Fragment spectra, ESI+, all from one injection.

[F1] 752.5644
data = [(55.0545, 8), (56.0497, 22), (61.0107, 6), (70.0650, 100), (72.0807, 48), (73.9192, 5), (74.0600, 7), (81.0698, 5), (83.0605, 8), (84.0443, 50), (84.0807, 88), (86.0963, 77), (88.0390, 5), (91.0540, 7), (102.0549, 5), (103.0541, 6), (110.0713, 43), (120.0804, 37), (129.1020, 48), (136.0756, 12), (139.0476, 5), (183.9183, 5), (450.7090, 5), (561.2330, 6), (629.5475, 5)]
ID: Small ions: 136.0756 C8H10NO+, 129.1020 C6H13N2O+, 120.0804 C8H10N+, 110.0713 C5H8N3+, 103.0541 C8H7+, 102.0549 C4H8NO2+, 91.0540 C7H7+, 88.0390 C3H6NO2+, 86.0963 C5H12N+, 84.0807 C5H10N+, 84.0443 C4H6NO+, 83.0605 C4H7N2+, 81.0698 C6H9+, 74.0600 C3H8NO+, 72.0807 C4H10N+, 70.0650 C4H8N+, 56.0497 C3H6N+, 55.0545 C4H7+. Possible markers: 120.0804 (phenylalanine immonium), 110.0713 (histidine immonium), 86.0963 (leucine or isoleucine immonium). It comes off at 6.0 min.

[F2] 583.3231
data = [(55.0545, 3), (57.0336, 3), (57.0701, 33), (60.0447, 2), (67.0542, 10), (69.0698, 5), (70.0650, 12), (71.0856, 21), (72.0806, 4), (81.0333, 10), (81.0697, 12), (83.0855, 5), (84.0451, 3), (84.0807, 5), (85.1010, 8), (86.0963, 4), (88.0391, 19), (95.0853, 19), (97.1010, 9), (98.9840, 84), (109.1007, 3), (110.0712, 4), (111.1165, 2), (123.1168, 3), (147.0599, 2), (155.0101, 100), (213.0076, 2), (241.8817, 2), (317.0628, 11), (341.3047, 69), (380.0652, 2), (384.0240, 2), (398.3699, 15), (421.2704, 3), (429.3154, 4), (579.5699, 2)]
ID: Small ions: 97.1010 C7H13+, 95.0853 C7H11+, 88.0391 C3H6NO2+, 85.1010 C6H13+, 84.0807 C5H10N+, 83.0855 C6H11+, 81.0697 C6H9+, 81.0333 C5H5O+, 71.0856 C5H11+, 70.0650 C4H8N+, 67.0542 C5H7+, 57.0701 C4H9+. It comes off at 6.0 min.

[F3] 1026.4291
data = [(71.0685, 5), (72.0808, 35, "C4H10N+"), (83.0603, 7, "C4H7N2+"), (84.0442, 44, "C4H6NO+"), (84.0807, 100, "C5H10N+"), (86.0964, 66, "C5H12N+"), (88.0391, 4, "C3H6NO2+"), (91.0540, 8, "C7H7+"), (102.0549, 4, "C4H8NO2+"), (103.0532, 4, "C8H7+"), (110.0709, 37, "C5H8N3+"), (115.0865, 4, "C5H11N2O+"), (119.1165, 4), (120.0807, 37, "C8H10N+"), (125.9729, 4), (129.1020, 50, "C6H13N2O+"), (130.0649, 5, "C9H8N+"), (136.0754, 23, "C8H10NO+"), (141.1028, 7, "C7H13N2O+"), (159.0916, 5, "C10H11N2+"), (167.1171, 4), (183.1498, 6, "C10H19N2O+"), (238.0813, 5, "C10H12N3O4+"), (486.2573, 5), (545.5308, 5), (955.6760, 6)]
ID: Tentatively NCCCC(NC(=O)C1CCCN1C(=O)C1CSSCC(N)C(=O)NC(Cc2ccccc2)C(=O)NC(Cc2ccccc2)C(=O)NC(CCC(N)=O)C(=O)NC(CC(N)=O)C(=O)N1)C(=O)NCC(N)=O or a related isomer (C45H63N13O11S2, [M+H]+). Confidence 0.50. It comes off at 6.0 min.

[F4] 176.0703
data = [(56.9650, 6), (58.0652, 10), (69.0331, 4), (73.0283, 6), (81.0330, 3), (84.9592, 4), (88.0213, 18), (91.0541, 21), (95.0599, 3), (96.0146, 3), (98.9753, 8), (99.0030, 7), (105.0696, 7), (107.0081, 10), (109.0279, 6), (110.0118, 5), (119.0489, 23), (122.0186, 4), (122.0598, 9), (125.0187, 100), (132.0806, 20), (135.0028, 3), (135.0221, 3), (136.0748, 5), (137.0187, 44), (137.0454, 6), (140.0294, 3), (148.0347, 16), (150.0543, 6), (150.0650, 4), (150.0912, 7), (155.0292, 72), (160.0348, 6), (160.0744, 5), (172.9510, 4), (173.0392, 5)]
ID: The ion is C10H10NO2+. A better scan would help confirm this. Much of the strong signal is not assigned to this ion. It comes off at 6.1 min.

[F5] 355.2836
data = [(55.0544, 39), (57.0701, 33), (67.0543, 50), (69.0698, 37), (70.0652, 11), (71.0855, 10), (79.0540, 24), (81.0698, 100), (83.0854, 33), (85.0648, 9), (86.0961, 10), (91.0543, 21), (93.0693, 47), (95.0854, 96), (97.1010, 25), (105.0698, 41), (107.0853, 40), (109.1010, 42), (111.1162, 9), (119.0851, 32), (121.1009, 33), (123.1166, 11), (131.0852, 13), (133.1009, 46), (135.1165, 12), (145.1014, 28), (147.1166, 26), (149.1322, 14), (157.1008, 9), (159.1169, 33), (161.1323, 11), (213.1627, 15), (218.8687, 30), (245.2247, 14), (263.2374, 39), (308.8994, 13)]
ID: Small ions: 149.1322 C11H17+, 147.1166 C11H15+, 145.1014 C11H13+, 135.1165 C10H15+, 133.1009 C10H13+, 131.0852 C10H11+, 123.1166 C9H15+, 121.1009 C9H13+, 119.0851 C9H11+, 111.1162 C8H15+, 109.1010 C8H13+, 107.0853 C8H11+, 105.0698 C8H9+, 97.1010 C7H13+, 95.0854 C7H11+, 93.0693 C7H9+, 91.0543 C7H7+, 86.0961 C5H12N+, 85.0648 C5H9O+, 83.0854 C6H11+, 81.0698 C6H9+, 79.0540 C6H7+, 71.0855 C5H11+, 70.0652 C4H8N+, 69.0698 C5H9+, 67.0543 C5H7+, 57.0701 C4H9+, 55.0544 C4H7+. Possible markers: 91.0543 (benzyl or tropylium). It comes off at 6.2 min.

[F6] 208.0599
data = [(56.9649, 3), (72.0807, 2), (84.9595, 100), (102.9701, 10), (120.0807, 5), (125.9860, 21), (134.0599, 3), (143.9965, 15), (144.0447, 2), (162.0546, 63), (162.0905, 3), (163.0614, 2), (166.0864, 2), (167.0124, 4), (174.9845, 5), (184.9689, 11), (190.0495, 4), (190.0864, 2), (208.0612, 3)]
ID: Likely formula C10H9NO4 ([M+H]+, ion C10H10NO4+). Much of the strong signal is not assigned to this ion. It comes off at 6.2 min.

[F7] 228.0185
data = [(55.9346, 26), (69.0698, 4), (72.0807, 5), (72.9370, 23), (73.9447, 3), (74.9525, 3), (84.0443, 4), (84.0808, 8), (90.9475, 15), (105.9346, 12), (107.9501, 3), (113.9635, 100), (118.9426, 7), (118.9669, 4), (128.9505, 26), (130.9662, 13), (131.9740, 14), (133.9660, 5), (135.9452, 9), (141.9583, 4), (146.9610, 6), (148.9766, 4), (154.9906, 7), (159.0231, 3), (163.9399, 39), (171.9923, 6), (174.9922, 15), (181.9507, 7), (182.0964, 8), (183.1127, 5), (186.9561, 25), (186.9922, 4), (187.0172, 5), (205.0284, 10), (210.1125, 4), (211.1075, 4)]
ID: Reads as inorganic or metal-containing ion. Confidence 0.80. It comes off at 6.3 min.

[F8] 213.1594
data = [(55.0545, 54, "C4H7+"), (56.9650, 16), (57.0701, 27, "C4H9+"), (67.0543, 40, "C5H7+"), (69.0698, 46, "C5H9+"), (70.0652, 28, "C4H8N+"), (72.0807, 79, "C4H10N+"), (79.0541, 25, "C6H7+"), (81.0697, 52, "C6H9+"), (83.0853, 41, "C6H11+"), (84.0443, 19, "C4H6NO+"), (84.0806, 13, "C5H10N+"), (86.0962, 45, "C5H12N+"), (88.0756, 100, "C4H10NO+"), (91.0541, 19, "C7H7+"), (93.0697, 34, "C7H9+"), (95.0855, 34, "C7H11+"), (97.0647, 19, "C6H9O+"), (97.1010, 20, "C7H13+"), (107.0854, 31, "C8H11+"), (116.9661, 29), (121.1007, 22, "C9H13+ (C2H8N2O2 lost)"), (125.0710, 12, "C6H9N2O+ (C5H12O lost)"), (135.1167, 24, "C10H15+ (CH6N2O2 lost)"), (140.1435, 23, "C9H18N+ (C2H3NO2 lost)"), (142.9819, 17), (143.9813, 25), (149.0124, 14), (149.1323, 12), (156.9746, 12), (163.1479, 16), (168.1381, 12, "C10H18NO+ (CH3NO lost)"), (174.9847, 46), (185.1649, 16, "C10H21N2O+ (CO lost)"), (194.9769, 12), (213.1597, 93, "C11H21N2O2+ precursor")]
ID: Likely formula C11H20N2O2 ([M+H]+, ion C11H21N2O2+). Confidence 0.74. It comes off at 7.5 min.

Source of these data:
Sample origin: Mus musculus
Acquired on: Q Exactive
Time: 89 days
Method: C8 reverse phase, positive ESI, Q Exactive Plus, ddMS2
Material: stomach tissue
Stomach position: right
Health: Chagas disease (infected)
Title: Mice GIMap Stomach Positive
Accession: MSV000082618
